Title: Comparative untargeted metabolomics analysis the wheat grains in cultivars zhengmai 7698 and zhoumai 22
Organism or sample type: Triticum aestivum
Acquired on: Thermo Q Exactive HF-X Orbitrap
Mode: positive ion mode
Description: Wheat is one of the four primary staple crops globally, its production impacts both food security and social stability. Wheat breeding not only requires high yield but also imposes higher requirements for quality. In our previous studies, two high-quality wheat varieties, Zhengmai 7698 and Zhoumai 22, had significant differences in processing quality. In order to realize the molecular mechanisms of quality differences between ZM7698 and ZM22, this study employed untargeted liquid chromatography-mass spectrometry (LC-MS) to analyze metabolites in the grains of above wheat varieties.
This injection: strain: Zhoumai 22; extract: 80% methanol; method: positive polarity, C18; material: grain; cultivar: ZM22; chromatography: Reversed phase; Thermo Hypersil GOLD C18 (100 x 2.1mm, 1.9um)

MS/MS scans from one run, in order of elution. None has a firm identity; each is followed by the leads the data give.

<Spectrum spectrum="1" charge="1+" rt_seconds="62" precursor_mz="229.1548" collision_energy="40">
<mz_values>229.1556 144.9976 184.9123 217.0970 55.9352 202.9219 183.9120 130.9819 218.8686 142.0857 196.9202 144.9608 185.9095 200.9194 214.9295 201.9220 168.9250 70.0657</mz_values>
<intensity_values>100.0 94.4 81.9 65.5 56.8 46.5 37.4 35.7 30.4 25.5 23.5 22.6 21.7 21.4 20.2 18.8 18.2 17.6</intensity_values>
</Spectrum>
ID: Best ion formula, uncertain: C11H21N2O3+. This spectrum alone may not be enough to confirm it. Much of the strong signal is not assigned to this ion. The spectrum may be mixed.

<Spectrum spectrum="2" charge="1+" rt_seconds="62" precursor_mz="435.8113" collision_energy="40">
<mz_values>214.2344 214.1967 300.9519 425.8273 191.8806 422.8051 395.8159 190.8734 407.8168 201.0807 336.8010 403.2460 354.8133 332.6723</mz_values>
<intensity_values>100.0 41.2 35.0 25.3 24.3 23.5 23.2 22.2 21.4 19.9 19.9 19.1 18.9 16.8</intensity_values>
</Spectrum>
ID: Reads as inorganic or metal-containing ion. Confidence 0.65.

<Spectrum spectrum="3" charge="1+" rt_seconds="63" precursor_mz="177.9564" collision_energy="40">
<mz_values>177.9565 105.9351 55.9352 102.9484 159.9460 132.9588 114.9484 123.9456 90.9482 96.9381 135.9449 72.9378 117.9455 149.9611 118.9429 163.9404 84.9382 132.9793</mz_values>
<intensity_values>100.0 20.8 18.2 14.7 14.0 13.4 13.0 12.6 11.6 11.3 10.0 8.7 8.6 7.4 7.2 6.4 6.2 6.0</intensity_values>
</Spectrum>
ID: Reads as inorganic or metal-containing ion. Confidence 0.80.

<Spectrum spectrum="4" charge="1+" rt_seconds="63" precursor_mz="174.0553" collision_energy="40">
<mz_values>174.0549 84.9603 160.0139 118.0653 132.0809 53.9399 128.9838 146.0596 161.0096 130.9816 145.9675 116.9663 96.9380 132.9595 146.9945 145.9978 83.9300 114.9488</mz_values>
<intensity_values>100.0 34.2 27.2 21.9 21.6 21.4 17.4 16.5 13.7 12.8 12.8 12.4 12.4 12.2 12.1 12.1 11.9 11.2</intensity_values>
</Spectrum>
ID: By mass alone: 118.0653 C8H8N+. The spectrum may be mixed.

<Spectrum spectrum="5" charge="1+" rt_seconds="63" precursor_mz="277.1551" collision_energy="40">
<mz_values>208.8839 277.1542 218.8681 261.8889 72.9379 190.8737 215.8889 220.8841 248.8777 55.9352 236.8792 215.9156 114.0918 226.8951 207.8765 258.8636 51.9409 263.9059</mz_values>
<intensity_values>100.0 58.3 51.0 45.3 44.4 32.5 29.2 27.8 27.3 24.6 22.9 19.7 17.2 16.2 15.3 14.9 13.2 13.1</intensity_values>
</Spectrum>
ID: By mass alone: 114.0918 C6H12NO+. The spectrum may be mixed.

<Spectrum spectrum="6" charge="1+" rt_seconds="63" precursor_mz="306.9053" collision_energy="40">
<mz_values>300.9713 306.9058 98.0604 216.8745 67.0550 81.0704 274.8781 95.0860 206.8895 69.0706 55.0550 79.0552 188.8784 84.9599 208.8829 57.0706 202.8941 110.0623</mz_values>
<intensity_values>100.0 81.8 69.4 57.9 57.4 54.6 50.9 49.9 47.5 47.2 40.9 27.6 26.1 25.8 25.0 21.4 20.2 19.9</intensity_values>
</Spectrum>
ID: By mass alone: 98.0604 C5H8NO+, 95.0860 C7H11+, 81.0704 C6H9+, 79.0552 C6H7+, 69.0706 C5H9+, 67.0550 C5H7+, 57.0706 C4H9+, 55.0550 C4H7+. The spectrum may be mixed.

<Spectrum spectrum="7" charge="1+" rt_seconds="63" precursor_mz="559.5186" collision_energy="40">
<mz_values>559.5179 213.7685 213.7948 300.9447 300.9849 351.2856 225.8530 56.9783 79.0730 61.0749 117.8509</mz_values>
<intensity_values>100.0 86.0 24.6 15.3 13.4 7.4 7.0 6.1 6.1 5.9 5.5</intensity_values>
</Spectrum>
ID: Best ion formula, uncertain: C34H68N2NaO2+. Another ion of the same compound would help confirm this. Much of the strong signal is not assigned to this ion.

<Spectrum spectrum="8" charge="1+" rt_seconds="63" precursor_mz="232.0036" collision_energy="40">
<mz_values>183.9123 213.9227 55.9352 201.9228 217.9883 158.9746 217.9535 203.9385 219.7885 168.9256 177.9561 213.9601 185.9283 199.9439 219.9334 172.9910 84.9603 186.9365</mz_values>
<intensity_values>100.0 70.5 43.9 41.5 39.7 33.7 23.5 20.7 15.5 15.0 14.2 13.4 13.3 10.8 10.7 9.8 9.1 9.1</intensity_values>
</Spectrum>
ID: Reads as inorganic or metal-containing ion. Confidence 0.80. The spectrum may be mixed.

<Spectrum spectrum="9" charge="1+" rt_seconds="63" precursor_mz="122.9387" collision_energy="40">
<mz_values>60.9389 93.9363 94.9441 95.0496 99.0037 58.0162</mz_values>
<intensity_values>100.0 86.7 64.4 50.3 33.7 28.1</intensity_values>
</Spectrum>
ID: Reads as inorganic or metal-containing ion. Confidence 0.80. The spectrum may be mixed.

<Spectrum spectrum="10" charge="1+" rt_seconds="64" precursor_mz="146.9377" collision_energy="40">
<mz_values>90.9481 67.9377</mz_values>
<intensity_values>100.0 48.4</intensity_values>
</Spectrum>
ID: Reads as inorganic or metal-containing ion. A better scan would help confirm this. Confidence 0.78. The spectrum may be mixed.

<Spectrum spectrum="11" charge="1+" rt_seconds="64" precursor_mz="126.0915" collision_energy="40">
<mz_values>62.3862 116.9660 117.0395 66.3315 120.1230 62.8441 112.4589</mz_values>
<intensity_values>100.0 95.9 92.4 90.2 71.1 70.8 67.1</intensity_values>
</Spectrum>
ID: Best ion formula, uncertain: C7H12NO+. Much of the strong signal is not assigned to this ion. The spectrum may be mixed.

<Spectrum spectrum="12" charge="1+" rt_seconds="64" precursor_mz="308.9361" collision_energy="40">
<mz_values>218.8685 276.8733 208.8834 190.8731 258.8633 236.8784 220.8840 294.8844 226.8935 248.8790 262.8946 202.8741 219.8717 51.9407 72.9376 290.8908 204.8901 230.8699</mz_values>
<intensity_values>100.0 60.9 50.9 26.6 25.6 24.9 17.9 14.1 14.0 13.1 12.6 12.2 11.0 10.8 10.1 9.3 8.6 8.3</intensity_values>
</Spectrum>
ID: Reads as inorganic or metal-containing ion. Confidence 0.80. The spectrum may be mixed.

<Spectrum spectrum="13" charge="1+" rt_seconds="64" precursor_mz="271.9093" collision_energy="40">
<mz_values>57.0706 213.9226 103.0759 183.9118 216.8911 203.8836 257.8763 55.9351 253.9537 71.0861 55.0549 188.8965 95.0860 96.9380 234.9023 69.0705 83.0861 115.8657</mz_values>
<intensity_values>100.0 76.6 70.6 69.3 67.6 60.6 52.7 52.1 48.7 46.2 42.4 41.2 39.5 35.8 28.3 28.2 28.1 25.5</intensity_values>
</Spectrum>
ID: Reads as inorganic or metal-containing ion. Confidence 0.80. The spectrum may be mixed.

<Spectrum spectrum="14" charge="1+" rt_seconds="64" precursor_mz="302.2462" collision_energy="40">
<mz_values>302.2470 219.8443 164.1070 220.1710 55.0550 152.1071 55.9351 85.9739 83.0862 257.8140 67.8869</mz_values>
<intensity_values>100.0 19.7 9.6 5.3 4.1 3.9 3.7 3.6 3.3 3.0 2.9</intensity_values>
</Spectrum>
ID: By mass alone: 83.0862 C6H11+, 55.0550 C4H7+.

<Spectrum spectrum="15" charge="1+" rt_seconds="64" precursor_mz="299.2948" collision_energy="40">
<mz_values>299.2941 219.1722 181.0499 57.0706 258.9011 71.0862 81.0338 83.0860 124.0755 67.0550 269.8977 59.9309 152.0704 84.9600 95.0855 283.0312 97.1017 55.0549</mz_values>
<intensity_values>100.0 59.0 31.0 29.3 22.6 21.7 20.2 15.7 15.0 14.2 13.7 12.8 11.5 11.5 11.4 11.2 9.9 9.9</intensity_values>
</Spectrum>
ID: Composition C19H39O2+; not identified further. The spectrum may be mixed.

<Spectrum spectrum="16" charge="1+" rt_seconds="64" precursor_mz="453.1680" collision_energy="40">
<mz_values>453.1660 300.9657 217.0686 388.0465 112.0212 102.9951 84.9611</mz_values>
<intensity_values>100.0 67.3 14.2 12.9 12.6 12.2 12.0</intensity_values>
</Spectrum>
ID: Best ion formula, uncertain: C24H30KO6+. Another ion of the same compound would help confirm this.

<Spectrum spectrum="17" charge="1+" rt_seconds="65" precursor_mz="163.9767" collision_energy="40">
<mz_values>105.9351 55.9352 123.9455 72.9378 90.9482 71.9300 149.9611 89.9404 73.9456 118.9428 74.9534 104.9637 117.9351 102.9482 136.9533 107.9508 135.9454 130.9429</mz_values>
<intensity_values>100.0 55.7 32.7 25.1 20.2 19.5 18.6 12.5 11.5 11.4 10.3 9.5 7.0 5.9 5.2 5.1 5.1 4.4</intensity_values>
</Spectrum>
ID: Reads as inorganic or metal-containing ion. Confidence 0.80.

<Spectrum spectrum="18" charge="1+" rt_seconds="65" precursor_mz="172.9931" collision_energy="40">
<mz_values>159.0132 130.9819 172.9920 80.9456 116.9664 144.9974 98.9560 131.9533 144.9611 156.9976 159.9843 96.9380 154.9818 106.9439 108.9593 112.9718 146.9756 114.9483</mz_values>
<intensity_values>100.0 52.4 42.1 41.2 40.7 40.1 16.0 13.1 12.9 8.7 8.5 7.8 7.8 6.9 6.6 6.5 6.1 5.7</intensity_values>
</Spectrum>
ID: Reads as inorganic or metal-containing ion. Confidence 0.80. The spectrum may be mixed.

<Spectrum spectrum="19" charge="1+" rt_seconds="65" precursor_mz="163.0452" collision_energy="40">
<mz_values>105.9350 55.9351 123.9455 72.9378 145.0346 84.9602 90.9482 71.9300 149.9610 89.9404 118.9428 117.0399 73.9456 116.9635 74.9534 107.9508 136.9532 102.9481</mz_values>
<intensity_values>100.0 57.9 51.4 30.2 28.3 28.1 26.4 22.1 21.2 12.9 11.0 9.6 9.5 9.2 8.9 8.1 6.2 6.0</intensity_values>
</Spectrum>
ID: Likely magnesium adduct ion: MgC4H11O5+. Confidence 0.59. The spectrum may be mixed.

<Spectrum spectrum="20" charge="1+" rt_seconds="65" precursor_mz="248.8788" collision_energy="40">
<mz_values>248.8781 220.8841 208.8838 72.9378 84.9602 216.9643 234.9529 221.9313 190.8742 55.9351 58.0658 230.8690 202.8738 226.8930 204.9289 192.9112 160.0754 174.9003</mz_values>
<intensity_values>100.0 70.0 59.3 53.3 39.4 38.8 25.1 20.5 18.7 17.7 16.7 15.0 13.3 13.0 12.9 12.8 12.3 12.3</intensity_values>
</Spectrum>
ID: Reads as inorganic or metal-containing ion. Confidence 0.80. The spectrum may be mixed.

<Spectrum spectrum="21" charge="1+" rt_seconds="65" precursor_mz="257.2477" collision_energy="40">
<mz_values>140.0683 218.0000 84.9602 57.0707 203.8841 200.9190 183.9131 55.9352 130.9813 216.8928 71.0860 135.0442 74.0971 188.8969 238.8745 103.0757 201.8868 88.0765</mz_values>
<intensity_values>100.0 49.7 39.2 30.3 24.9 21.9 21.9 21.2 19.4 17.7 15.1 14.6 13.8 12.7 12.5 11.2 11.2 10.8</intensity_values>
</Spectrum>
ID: Best ion formula, uncertain: C16H33O2+. Much of the strong signal is not assigned to this ion. The spectrum may be mixed.

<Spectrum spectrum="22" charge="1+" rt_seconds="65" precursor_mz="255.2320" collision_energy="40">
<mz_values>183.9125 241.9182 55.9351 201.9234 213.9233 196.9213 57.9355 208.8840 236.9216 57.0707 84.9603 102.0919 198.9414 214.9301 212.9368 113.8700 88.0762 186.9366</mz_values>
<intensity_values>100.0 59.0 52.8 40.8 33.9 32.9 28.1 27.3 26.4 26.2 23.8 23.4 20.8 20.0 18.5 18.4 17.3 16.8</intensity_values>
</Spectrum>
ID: Best ion formula, uncertain: C16H31O2+. This spectrum alone may not be enough to confirm it. Much of the strong signal is not assigned to this ion. The spectrum may be mixed.

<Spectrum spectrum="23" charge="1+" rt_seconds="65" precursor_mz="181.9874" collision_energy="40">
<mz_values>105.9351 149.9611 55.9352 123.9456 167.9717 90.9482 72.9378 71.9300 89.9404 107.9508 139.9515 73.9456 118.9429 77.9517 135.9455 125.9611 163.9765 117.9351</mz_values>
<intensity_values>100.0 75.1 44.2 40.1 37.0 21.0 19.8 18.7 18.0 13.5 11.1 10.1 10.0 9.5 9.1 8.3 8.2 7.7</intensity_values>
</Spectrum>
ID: Reads as inorganic or metal-containing ion. Confidence 0.80.

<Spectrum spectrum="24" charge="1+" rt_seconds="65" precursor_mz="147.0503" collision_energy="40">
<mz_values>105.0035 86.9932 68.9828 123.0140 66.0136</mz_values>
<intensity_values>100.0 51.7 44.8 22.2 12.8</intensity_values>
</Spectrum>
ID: Likely magnesium adduct ion: MgC4H11O4+. Confidence 0.54. The spectrum may be mixed.

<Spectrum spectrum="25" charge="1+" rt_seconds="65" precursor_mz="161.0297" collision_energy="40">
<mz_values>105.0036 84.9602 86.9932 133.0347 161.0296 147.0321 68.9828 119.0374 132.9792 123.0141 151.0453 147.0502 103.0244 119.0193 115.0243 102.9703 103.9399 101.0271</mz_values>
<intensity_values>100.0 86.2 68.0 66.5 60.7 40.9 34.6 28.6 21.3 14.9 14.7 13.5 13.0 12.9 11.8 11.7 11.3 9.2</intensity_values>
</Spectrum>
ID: Likely magnesium adduct ion: MgC4H9O5+. Confidence 0.71. The spectrum may be mixed.
